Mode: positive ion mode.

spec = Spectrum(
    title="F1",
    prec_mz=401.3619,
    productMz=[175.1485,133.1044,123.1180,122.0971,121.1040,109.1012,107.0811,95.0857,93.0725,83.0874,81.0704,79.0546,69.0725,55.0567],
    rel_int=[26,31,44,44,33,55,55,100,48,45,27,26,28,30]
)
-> Ion formula probably C24H49O4+. Retention time: 514 s.

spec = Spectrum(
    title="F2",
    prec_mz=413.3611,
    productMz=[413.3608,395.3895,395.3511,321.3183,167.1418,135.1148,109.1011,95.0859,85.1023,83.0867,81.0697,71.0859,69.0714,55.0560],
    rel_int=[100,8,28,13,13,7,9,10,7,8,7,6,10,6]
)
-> Ion formula probably C25H49O4+. This scan alone may not settle the call. Retention time: 514 s.

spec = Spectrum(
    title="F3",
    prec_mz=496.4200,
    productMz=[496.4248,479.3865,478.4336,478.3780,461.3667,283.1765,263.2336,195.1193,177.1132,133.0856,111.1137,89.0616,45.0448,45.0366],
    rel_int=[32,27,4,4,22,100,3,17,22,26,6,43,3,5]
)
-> Ion C26H58NO7+, likely [M+NH4]+ of C26H54O7; structure open. This scan alone may not settle the call. Confidence 0.85. Retention time: 514 s.
Possible structures for C26H54O7 [M+NH4]+ (probability): 3,6,9,12,15,18-Hexaoxadotriacontan-1-ol, CCCCCCCCCCCCCCOCCOCCOCCOCCOCCOCCO (28%) | CCCCCCCCCCCCC(C)OCCOCCOCCOCCOCCOCCO (in silico) (5%) | other (67%)
Assigned peaks: m/z 496.4248 precursor | m/z 283.1765 C12H27O7+

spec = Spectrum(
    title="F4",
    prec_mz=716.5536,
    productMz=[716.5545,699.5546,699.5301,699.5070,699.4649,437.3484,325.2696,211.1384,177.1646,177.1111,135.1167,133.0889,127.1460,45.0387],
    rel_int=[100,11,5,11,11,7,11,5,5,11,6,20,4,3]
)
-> Ion formula probably C36H78NO12+. Retention time: 515 s.

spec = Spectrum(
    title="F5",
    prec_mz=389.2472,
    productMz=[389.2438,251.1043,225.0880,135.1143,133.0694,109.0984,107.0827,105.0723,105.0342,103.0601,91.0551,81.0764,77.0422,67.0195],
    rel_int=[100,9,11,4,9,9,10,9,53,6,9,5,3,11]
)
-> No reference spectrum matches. No confident formula. Small ions: 91.0551 C7H7+. Commonly read as 91.0551 (benzyl or tropylium), though other structures fit. Retention time: 515 s.

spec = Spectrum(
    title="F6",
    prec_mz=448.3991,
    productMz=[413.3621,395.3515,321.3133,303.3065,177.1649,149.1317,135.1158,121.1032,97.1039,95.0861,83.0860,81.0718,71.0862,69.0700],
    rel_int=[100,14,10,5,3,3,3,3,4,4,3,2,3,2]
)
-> Tentatively the lipid MG 22:0;O (C25H50O5, [M+NH4]+). Confidence 0.67. Retention time: 515 s.
Assigned peaks: m/z 413.3621 C25H49O4+ (loss of H2O + NH3) | m/z 395.3515 C25H47O3+ (loss of 2 H2O + NH3) | m/z 303.3065 C22H39+ | m/z 95.0861 C7H11+

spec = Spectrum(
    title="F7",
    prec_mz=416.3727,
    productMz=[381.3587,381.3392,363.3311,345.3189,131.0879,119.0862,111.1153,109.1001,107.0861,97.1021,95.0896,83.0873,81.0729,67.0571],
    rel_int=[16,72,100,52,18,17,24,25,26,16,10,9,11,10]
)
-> Ion formula probably C24H50NO4+. This ion alone may not settle the call. Retention time: 516 s.

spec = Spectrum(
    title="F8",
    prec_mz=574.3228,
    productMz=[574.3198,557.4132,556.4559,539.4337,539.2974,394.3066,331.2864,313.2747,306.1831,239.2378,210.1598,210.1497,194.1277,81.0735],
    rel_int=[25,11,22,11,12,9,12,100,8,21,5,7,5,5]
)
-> Ion C25H52NO11S+, likely [M+NH4]+ of C25H48O11S; structure open. Likely class: Glycerolipids. This scan alone may not settle the call. Confidence 0.86. Retention time: 516 s.
Assigned peaks: m/z 574.3198 precursor | m/z 331.2864 C19H39O4+ | m/z 313.2747 C19H37O3+ | m/z 239.2378 C16H31O+ | m/z 210.1497 C12H20NO2+

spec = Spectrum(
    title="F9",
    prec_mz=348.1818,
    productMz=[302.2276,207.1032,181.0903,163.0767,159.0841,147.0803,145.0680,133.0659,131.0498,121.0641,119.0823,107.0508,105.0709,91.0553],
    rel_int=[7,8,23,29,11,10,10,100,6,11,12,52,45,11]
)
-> Ion C19H26NO5+, likely [M+NH4]+ of C19H22O5; structure open. Confidence 0.75. Retention time: 516 s.
Possible structures for C19H22O5 [M+NH4]+ (probability): OCC(O)COc1ccc(Cc2ccc(OCC3CO3)cc2)cc1 (14%) | OCC(O)COc1ccccc1Cc1ccccc1OCC1CO1 (6%) | OCC(O)COc1ccccc1Cc1ccc(OCC2CO2)cc1 (5%) | other (75%)
Assigned peaks: m/z 207.1032 C12H15O3+ | m/z 163.0767 C10H11O2+ | m/z 147.0803 C10H11O+ | m/z 133.0659 C9H9O+ | m/z 131.0498 C9H7O+ | m/z 121.0641 C8H9O+ | m/z 105.0709 C8H9+ | m/z 91.0553 C7H7+

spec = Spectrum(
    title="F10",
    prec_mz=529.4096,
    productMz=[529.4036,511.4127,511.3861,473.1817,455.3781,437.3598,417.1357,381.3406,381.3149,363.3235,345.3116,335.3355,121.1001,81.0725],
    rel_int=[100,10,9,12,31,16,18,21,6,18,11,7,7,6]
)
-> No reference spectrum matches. No confident formula. Retention time: 516 s.

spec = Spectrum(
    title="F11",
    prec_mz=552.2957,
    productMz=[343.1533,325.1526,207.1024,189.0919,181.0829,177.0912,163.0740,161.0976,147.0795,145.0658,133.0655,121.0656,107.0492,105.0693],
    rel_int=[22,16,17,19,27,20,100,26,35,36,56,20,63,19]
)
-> Ion formula probably C32H42NO7+. Confidence 0.80. Retention time: 516 s.
Assigned peaks: m/z 343.1533 C20H23O5+ | m/z 325.1526 C16H23NO6+• | m/z 207.1024 C12H15O3+ | m/z 189.0919 C12H13O2+ | m/z 177.0912 C11H13O2+ | m/z 145.0658 C10H9O+ | m/z 133.0655 C9H9O+ | m/z 121.0656 C8H9O+ | m/z 107.0492 C7H7O+ | m/z 105.0693 C8H9+

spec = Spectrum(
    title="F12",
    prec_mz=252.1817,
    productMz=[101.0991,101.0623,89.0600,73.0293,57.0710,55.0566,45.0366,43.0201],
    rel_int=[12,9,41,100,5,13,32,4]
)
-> Tentatively 2-[2-(2-butoxyethoxy)ethoxy]ethyl formate, CCCCOCCOCCOCCOC=O (C11H22O5, [M+NH4]+). Confidence 0.51. Retention time: 517 s.
Possible structures for C11H22O5 [M+NH4]+ (probability): 2-[2-(2-butoxyethoxy)ethoxy]ethyl formate, CCCCOCCOCCOCCOC=O (51%) | other (49%)
Assigned peaks: m/z 89.0600 C4H9O2+ | m/z 73.0293 C3H5O2+ | m/z 57.0710 C4H9+

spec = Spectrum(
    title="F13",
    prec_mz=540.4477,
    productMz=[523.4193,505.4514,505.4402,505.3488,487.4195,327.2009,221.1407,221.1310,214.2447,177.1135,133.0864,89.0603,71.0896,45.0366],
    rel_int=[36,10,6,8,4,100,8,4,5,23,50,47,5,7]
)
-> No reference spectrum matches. No confident formula. Precursor loses NH3 to 523.4193. Small ions: 89.0603 C4H9O2+. Commonly read as 89.0603 (polyethylene glycol unit), though other structures fit. Retention time: 517 s.

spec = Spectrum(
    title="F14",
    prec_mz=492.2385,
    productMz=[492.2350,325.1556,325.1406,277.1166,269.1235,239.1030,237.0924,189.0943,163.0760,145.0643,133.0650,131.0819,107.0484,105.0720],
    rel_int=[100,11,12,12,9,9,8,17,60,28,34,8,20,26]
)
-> Ion C29H34NO6+, likely [M+NH4]+ of C29H30O6; structure open. This scan alone may not settle the call. Confidence 0.90. Retention time: 518 s.
Possible structures for C29H30O6 [M+NH4]+ (probability): CC(c1ccc(OCC2CO2)cc1)(c1ccc(OCC2CO2)cc1)c1ccc(OCC2CO2)cc1 (11%) | c1cc(OCC2CO2)ccc1Cc1ccc(OCC2CO2)c(Cc2ccc(OCC3CO3)cc2)c1 (4%) | other (85%)
Assigned peaks: m/z 492.2350 precursor | m/z 237.0924 C16H13O2+ | m/z 163.0760 C10H11O2+ | m/z 145.0643 C10H9O+ | m/z 133.0650 C9H9O+ | m/z 107.0484 C7H7O+

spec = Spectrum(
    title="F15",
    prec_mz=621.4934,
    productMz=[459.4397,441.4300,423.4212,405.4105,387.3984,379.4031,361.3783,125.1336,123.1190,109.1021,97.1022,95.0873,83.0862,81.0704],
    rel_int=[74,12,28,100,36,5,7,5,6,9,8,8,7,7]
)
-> Ion formula C34H69O9+; adduct and structure open. Some main peaks are unassigned, so the spectrum may be mixed. Retention time: 518 s.

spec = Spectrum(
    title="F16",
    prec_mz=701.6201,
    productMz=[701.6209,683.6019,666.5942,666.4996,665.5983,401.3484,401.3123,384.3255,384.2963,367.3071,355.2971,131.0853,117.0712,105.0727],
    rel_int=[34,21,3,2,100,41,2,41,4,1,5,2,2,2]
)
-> [M+H]+ of C44H80N2O4; a weak lead is CCCCCCC(O)CCCCCCCCCCC(=O)NCc1cccc(CNC(=O)CCCCCCCCCCC(O)CCCCCC)c1 or something close to it. Confidence 0.55. Retention time: 518 s.
Possible structures for C44H80N2O4 [M+H]+ (probability): CCCCCCC(O)CCCCCCCCCCC(=O)NCc1cccc(CNC(=O)CCCCCCCCCCC(O)CCCCCC)c1 (55%) | CCCCCCC(O)CCCCCCCCCCC(=O)NCc1ccc(CNC(=O)CCCCCCCCCCC(O)CCCCCC)cc1 (5%) | other (40%)
Assigned peaks: m/z 701.6209 precursor | m/z 665.5983 C44H77N2O2+ (loss of 2 H2O) | m/z 384.3255 C26H42NO+ | m/z 355.2971 C20H39N2O3+

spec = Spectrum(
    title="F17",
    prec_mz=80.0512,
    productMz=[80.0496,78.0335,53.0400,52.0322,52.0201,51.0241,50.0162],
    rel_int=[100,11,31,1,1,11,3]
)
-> Ion formula C5H6N+; adduct and structure open. Retention time: 519 s.

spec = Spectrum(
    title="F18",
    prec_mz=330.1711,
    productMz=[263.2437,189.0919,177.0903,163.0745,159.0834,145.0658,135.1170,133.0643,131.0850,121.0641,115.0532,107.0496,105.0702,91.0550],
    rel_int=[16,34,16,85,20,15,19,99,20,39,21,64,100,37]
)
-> [M+NH4]+ of C19H20O4; a weak lead is c1cc(OCC2CO2)ccc1Cc1ccc(OCC2CO2)cc1 or something close to it. Confidence 0.55. Retention time: 519 s.
Possible structures for C19H20O4 [M+NH4]+ (probability): c1cc(OCC2CO2)ccc1Cc1ccc(OCC2CO2)cc1 (30%) | c1ccc(OCC2CO2)c(Cc2ccccc2OCC2CO2)c1 (12%) | c1ccc(OCC2CO2)c(Cc2ccc(OCC3CO3)cc2)c1 (7%) | other (51%)
Assigned peaks: m/z 189.0919 C12H13O2+ | m/z 177.0903 C11H13O2+ | m/z 163.0745 C10H11O2+ | m/z 145.0658 C10H9O+ | m/z 135.1170 C10H15+ | m/z 133.0643 C9H9O+ | m/z 131.0850 C10H11+ | m/z 121.0641 C8H9O+ | m/z 107.0496 C7H7O+ | m/z 105.0702 C8H9+ | m/z 91.0550 C7H7+

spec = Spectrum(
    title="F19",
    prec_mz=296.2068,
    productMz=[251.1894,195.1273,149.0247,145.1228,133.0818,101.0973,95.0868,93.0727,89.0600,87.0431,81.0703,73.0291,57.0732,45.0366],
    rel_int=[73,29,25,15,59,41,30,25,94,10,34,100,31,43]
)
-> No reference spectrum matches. No confident formula. Small ions: 101.0973 C6H13O+, 89.0600 C4H9O2+, 87.0431 C4H7O2+, 81.0703 C6H9+, 73.0291 C3H5O2+. Commonly read as 89.0600 (polyethylene glycol unit), though other structures fit. Retention time: 520 s.

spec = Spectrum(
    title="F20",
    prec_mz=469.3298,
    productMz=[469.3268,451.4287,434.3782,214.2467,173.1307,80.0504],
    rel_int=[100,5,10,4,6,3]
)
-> Ion formula C25H50KO5+; adduct and structure open. This ion alone may not settle the call. Retention time: 520 s.

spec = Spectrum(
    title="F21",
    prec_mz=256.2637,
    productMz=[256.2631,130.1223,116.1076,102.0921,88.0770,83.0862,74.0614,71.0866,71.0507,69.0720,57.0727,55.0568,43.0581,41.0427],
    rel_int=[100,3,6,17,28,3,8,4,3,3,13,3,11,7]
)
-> Ion formula C16H34NO+; adduct and structure open. This scan alone may not settle the call. Retention time: 521 s.

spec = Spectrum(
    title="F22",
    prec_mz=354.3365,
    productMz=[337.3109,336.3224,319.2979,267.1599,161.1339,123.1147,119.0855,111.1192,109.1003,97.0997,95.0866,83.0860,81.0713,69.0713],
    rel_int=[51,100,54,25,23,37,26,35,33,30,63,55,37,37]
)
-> Ion formula probably C22H44NO2+. Retention time: 521 s.

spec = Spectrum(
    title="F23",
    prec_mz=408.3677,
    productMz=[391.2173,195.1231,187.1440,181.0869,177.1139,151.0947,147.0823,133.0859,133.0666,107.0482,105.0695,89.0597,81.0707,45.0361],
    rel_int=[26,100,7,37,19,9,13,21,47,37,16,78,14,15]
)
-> Ion C22H50NO5+, likely [M+NH4]+ of C22H46O5; structure open. Confidence 0.70. Retention time: 521 s.
Possible structures for C22H46O5 [M+NH4]+ (probability): 2-[2-[2-(2-tetradecoxyethoxy)ethoxy]ethoxy]ethanol, CCCCCCCCCCCCCCOCCOCCOCCOCCO (13%) | CCCCCCCCCCCCC(C)OCCOCCOCCOCCO (in silico) (5%) | other (82%)
Assigned peaks: m/z 195.1231 C8H19O5+ | m/z 105.0695 C8H9+ | m/z 81.0707 C6H9+

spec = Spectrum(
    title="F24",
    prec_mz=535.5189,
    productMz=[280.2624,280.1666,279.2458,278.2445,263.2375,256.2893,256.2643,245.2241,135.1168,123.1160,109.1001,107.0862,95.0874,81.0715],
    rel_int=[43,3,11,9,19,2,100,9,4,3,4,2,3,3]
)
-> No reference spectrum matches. Formula candidates: C34H67N2O2+, score 0.69. If C34H67N2O2+: main product ions: 280.2624 C18H34NO+, 263.2375 C18H31O+, 256.2643 C16H34NO+, 245.2241 C13H29N2O2+, 135.1168 C10H15+. Retention time: 522 s.

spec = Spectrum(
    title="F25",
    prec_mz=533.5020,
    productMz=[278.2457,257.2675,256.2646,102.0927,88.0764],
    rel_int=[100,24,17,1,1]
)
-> [2M+Na]+ of C16H33NO; probably Palmitamide, CCCCCCCCCCCCCCCC(N)=O or a near isomer. This ion alone may not settle the call. Confidence 0.81. Retention time: 523 s.
Assigned peaks: m/z 278.2457 C16H33NNaO+ | m/z 256.2646 C16H34NO+

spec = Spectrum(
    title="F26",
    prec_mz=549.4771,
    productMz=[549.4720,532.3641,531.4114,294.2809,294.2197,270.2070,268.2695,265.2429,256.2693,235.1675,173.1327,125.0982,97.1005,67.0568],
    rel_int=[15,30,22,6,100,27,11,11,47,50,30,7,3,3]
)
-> Ion formula probably C32H66KN2O2+. This ion alone may not settle the call. Retention time: 524 s.

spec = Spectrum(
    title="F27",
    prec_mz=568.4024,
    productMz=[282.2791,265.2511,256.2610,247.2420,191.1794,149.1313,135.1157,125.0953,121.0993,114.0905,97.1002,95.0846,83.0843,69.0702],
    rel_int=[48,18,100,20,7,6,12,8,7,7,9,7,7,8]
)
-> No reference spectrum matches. No confident formula. Small ions: 69.0702 C5H9+. Retention time: 525 s.

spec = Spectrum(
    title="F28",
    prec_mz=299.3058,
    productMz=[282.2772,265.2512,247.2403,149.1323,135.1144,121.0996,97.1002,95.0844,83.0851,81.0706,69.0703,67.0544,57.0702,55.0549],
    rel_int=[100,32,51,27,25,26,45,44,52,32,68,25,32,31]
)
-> Ion C18H39N2O+, likely [M+H]+ of C18H38N2O; structure open. Retention time: 525 s.

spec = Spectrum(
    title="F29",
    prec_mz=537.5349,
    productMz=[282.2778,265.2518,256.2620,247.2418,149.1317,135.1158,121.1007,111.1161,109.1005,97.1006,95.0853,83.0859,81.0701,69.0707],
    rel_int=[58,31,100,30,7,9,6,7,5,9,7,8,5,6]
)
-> Ion formula C34H69N2O2+; adduct and structure open. Likely class: Fatty Acyls. Confidence 0.96. Retention time: 526 s.
Assigned peaks: m/z 282.2778 C18H36NO+ | m/z 265.2518 C18H33O+ | m/z 247.2418 C18H31+ | m/z 149.1317 C11H17+ | m/z 121.1007 C9H13+ | m/z 111.1161 C8H15+ | m/z 109.1005 C8H13+ | m/z 97.1006 C7H13+ | m/z 95.0853 C7H11+ | m/z 83.0859 C6H11+ | m/z 81.0701 C6H9+ | m/z 69.0707 C5H9+

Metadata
Source given for the study: unidentified soil organisms
Instrument: TripleTOF 5600
Study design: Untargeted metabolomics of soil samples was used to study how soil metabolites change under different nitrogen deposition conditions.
Method: positive mode, TripleTOF 5600
Material: soil
Data set: Nitrogen deposition soil samples
Repository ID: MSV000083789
